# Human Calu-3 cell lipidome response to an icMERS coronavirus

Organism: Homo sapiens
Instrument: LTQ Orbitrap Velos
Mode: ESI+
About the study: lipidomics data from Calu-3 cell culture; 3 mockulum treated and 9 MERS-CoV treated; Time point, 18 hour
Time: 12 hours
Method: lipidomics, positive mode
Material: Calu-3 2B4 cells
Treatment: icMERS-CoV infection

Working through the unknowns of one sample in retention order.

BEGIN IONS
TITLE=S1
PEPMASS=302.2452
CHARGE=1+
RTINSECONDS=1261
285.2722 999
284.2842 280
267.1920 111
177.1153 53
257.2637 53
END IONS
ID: Composition C18H33NNaO+; not identified further. This ion alone may not settle the call.

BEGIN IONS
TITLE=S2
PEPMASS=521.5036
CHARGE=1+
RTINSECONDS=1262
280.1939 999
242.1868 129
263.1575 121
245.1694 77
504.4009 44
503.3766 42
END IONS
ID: Tentative formulas, best first: C33H65N2O2+ (35% of fragment height).

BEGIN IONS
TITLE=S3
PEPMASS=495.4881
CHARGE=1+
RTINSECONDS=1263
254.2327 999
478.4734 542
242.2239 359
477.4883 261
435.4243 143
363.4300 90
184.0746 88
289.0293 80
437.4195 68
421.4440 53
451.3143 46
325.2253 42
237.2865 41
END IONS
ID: Ion formula probably C31H63N2O2+. A better scan would help confirm this.

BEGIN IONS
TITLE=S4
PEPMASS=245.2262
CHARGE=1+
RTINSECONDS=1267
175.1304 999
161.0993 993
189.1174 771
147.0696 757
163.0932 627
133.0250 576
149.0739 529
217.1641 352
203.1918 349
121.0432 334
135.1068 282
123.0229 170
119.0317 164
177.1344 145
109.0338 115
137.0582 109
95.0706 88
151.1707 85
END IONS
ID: Ion formula probably C18H29+. This ion alone may not settle the call. Much of the strong signal is not assigned to this ion.

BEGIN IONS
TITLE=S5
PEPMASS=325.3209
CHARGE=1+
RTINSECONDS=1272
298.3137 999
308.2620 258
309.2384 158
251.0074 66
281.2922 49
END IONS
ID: Composition C20H41N2O+; not identified further. A better scan would help confirm this. Much of the strong signal is not assigned to this ion.

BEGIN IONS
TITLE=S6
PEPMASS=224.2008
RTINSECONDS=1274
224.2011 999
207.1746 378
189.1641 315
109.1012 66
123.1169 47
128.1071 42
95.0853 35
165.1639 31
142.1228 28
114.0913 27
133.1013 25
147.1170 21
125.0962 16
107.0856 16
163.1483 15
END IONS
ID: Precursor loses NH3 to 207.1746, H2O + NH3 to 189.1641. A weak lead: FA 14:2 amide, C14H25NO, [M+H]+.

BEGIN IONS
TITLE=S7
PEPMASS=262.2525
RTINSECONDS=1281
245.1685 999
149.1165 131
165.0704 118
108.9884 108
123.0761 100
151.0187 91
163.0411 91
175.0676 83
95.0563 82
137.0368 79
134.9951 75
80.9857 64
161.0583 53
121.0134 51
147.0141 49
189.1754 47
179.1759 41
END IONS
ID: Composition C18H32N+; not identified further. A better scan would help confirm this. Much of the strong signal is not assigned to this ion.

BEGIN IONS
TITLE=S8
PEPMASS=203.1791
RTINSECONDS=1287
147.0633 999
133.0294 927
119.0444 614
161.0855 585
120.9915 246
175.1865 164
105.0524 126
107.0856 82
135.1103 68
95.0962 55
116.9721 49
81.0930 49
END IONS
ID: Composition C15H23+; not identified further. A better scan would help confirm this. Much of the strong signal is not assigned to this ion.
